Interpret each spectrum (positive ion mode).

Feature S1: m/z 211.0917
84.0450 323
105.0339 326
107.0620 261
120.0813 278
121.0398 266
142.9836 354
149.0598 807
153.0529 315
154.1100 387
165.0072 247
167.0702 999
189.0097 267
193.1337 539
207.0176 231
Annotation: Small ions: 120.0813 C8H10N+, 84.0450 C4H6NO+. Elutes at 49 s.

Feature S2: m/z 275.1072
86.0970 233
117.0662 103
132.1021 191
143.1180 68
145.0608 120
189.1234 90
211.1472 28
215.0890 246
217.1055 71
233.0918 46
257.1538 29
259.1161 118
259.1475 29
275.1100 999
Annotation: Small ions: 145.0608 C5H9N2O3+, 143.1180 C7H15N2O+, 132.1021 C6H14NO2+, 117.0662 C4H9N2O2+, 86.0970 C5H12N+. Elutes at 50 s.

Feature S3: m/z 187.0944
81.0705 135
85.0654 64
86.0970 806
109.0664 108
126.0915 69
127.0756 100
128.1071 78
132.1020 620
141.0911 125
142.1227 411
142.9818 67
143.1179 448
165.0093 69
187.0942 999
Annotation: Unassigned. Elutes at 51 s.

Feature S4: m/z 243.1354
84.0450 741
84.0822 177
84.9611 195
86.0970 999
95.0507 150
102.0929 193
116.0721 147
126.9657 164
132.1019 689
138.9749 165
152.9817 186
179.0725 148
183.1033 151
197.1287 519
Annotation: Small ions: 132.1019 C6H14NO2+, 86.0970 C5H12N+, 84.0450 C4H6NO+. Elutes at 51 s.

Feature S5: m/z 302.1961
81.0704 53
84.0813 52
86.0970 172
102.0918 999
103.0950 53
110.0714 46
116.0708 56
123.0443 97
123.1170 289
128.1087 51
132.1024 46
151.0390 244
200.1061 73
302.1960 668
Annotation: [M+H]+ of C15H27NO5; best candidate, uncertain: CC1(C)CC(OC(=O)CCC(=O)O)CC(C)(C)N1CCO. Elutes at 52 s.
Fragment ions: 81.0704: C6H9+ | 84.0813: C5H10N+ | 86.0970: C5H12N+ | 102.0918: C5H12NO+ | 116.0708: C5H10NO2+ | 123.0443: C7H7O2+ | 123.1170: C9H15+ | 132.1024: C6H14NO2+ | 151.0390: C8H7O3+ | 302.1960: C15H28NO5+ precursor
Structure candidates for C15H27NO5 [M+H]+, most likely first: CC1(C)CC(OC(=O)CCC(=O)O)CC(C)(C)N1CCO 0.69 | not listed 0.31

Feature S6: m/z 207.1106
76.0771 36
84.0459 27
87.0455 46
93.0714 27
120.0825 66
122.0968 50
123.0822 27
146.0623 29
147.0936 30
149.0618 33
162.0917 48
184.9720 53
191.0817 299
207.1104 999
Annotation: Ion formula probably C9H16N2NaO2+. Another ion of the same compound would help confirm this. Elutes at 54 s.

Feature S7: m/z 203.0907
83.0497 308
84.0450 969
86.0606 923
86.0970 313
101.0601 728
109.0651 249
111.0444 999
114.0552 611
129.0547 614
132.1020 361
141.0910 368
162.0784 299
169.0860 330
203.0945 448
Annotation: Small ions: 141.0910 C8H13O2+, 129.0547 C6H9O3+, 111.0444 C6H7O2+, 109.0651 C7H9O+, 101.0601 C5H9O2+, 86.0606 C4H8NO+, 84.0450 C4H6NO+, 83.0497 C5H7O+. Elutes at 54 s.

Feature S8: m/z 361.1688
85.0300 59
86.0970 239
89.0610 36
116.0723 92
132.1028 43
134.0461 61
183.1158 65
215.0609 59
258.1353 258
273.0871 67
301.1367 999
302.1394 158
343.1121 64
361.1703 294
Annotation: Small ions: 134.0461 C5H4N5+, 86.0970 C5H12N+. Elutes at 55 s.

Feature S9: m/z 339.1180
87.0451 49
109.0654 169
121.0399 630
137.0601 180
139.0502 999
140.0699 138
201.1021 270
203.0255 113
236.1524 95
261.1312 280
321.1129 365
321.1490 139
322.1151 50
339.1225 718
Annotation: Small ions: 139.0502 C6H7N2O2+, 109.0654 C7H9O+. Elutes at 59 s.

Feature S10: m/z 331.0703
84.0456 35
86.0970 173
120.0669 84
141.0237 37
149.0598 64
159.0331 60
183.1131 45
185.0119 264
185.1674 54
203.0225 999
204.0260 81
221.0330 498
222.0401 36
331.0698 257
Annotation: Mass differences fit C6H10O4 to 185.0119. Small ions: 86.0970 C5H12N+. Elutes at 60 s.

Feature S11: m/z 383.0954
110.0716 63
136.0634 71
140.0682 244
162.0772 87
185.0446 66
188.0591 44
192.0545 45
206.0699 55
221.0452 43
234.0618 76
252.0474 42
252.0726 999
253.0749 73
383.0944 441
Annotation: Ion formula probably C15H20NaO10+. Much of the strong signal is not assigned to this ion. Elutes at 60 s.

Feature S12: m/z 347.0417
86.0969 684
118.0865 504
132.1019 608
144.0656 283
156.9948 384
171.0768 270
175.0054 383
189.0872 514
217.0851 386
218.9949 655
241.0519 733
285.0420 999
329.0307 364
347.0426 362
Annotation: Mass differences fit H2O to 329.0307. Small ions: 144.0656 C6H10NO3+, 132.1019 C6H14NO2+, 118.0865 C5H12NO2+, 86.0969 C5H12N+. Elutes at 60 s.

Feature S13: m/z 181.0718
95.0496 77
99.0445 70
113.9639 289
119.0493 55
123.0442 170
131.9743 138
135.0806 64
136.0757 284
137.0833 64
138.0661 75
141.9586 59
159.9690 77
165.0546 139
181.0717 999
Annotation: Ion formula probably C7H9N4O2+. Elutes at 60 s.

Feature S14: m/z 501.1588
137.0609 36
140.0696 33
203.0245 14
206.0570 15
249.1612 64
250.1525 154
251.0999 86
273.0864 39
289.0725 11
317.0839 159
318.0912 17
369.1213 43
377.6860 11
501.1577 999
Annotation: Ion formula C20H30NaO13+; adduct and structure open. This scan alone may not settle the call. Elutes at 61 s.

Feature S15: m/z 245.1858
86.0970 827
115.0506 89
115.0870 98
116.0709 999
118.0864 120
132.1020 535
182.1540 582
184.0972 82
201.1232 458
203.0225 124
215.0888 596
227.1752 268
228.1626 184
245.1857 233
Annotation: Ion C12H25N2O3+, likely [M+H]+ of C12H24N2O3; structure open. Elutes at 61 s.
Fragment ions: 86.0970: C5H12N+ | 115.0506: C4H7N2O2+ | 115.0870: C5H11N2O+ | 116.0709: C5H10NO2+ | 118.0864: C5H12NO2+ | 132.1020: C6H14NO2+ | 182.1540: C11H20NO+ (loss of CH5NO2) | 201.1232: C9H17N2O3+ (loss of C3H8) | 227.1752: C12H23N2O2+ (loss of H2O) | 245.1857: C12H25N2O3+ precursor

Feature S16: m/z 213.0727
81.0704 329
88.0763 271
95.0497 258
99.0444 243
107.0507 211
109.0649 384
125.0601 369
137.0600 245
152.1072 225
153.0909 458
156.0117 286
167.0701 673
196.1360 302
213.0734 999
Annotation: Small ions: 99.0444 C5H7O2+, 81.0704 C6H9+. Elutes at 61 s.

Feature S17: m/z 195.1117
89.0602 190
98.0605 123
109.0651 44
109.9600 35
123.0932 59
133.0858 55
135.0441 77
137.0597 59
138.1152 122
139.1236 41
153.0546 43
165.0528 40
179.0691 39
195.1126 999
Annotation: Possibly a dimer of the ion at 98.0605. Small ions: 139.1236 C8H15N2+, 133.0858 C6H13O3+, 109.0651 C7H9O+, 98.0605 C5H8NO+, 89.0602 C4H9O2+. Elutes at 62 s.

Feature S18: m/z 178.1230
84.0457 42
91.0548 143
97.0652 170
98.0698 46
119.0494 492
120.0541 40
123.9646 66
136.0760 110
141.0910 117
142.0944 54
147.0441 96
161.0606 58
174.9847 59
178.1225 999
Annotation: Ion formula probably C11H16NO+. Elutes at 62 s.
Fragment ions: 91.0548: C7H7+ (loss of C4H9NO) | 97.0652: C6H9O+ (loss of C5H7N) | 119.0494: C8H7O+ (loss of C3H9N) | 136.0760: C8H10NO+ (loss of C3H6) | 178.1225: C11H16NO+ precursor

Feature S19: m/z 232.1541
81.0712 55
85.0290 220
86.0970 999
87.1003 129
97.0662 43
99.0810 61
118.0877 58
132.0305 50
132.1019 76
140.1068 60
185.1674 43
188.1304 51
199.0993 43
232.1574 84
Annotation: Ion formula C11H22NO4+; adduct and structure open. Likely class: Carboxylic acids and derivatives. This scan alone may not settle the call. Elutes at 62 s.
Fragment ions: 85.0290: C4H5O2+ | 86.0970: C5H12N+ | 99.0810: C6H11O+ | 132.1019: C6H14NO2+ | 140.1068: C8H14NO+ (loss of C3H8O3)

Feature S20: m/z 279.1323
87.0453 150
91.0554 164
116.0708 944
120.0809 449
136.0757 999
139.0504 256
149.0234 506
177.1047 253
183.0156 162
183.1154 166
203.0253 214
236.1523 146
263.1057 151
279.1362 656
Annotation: Small ions: 139.0504 C6H7N2O2+, 136.0757 C8H10NO+, 120.0809 C8H10N+, 116.0708 C5H10NO2+. Elutes at 63 s.

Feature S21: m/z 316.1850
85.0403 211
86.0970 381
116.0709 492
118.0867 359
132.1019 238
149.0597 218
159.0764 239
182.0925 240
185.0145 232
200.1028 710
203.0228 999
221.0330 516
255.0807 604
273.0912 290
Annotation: Ion formula probably C14H26N3O5+. Elutes at 64 s.
Fragment ions: 85.0403: C3H5N2O+ | 86.0970: C5H12N+ | 116.0709: C5H10NO2+ | 118.0867: C5H12NO2+ | 132.1019: C6H14NO2+ | 149.0597: C9H9O2+ | 159.0764: C6H11N2O3+ | 182.0925: C8H12N3O2+ | 200.1028: C8H14N3O3+

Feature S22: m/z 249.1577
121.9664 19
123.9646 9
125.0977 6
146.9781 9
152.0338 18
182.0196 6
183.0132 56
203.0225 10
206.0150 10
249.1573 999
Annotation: Ion formula C12H22N2NaO2+; adduct and structure open. This scan alone may not settle the call. Elutes at 65 s.

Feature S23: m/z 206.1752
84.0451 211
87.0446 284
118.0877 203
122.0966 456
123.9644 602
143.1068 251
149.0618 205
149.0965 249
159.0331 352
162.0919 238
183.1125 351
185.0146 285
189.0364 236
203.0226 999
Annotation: Ion formula probably C10H24NO3+. This scan alone may not settle the call. Much of the strong signal is not assigned to this ion. Elutes at 67 s.

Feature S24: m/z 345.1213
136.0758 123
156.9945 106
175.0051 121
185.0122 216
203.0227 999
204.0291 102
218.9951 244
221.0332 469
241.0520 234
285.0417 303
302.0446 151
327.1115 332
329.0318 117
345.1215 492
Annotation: Mass differences fit H2O to 327.1115. Small ions: 136.0758 C8H10NO+. Elutes at 68 s.

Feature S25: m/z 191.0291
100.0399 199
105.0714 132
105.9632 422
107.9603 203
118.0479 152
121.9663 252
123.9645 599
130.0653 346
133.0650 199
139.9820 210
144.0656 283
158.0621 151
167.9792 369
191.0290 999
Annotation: Unassigned. Elutes at 69 s.

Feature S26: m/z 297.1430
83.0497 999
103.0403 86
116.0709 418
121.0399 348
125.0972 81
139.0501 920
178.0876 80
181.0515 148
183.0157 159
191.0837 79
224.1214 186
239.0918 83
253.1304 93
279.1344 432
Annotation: Small ions: 139.0501 C6H7N2O2+, 116.0709 C5H10NO2+, 83.0497 C5H7O+. Elutes at 70 s.

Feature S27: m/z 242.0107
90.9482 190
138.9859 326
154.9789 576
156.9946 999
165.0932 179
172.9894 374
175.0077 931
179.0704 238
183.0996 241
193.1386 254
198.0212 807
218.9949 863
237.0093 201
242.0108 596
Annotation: Probably not a sample metabolite as such: iron adduct ion, FeC8H12NO4+. Elutes at 71 s.

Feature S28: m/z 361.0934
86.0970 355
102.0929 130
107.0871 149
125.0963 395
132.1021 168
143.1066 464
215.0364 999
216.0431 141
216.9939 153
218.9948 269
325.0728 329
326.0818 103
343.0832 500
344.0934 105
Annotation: Mass differences fit H2O to 343.0832, 2 H2O to 325.0728, C6H10O4 to 215.0364. Small ions: 143.1066 C8H15O2+, 132.1021 C6H14NO2+, 125.0963 C8H13O+, 86.0970 C5H12N+. Elutes at 71 s.

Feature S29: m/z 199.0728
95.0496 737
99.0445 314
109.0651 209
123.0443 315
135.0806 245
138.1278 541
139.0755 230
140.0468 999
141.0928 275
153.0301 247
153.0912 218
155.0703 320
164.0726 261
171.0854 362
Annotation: Ion formula C11H12NaO2+; adduct and structure open. Another ion of the same compound would help confirm this. Much of the strong signal is not assigned to this ion. Elutes at 72 s.

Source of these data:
Listed for the study as a whole: Homo sapiens, environmental samples
Acquired on: Orbitrap (Q-Exactive)
Preparation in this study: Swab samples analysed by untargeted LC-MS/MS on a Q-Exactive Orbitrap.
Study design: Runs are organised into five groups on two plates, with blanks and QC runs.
Material: swab
Repository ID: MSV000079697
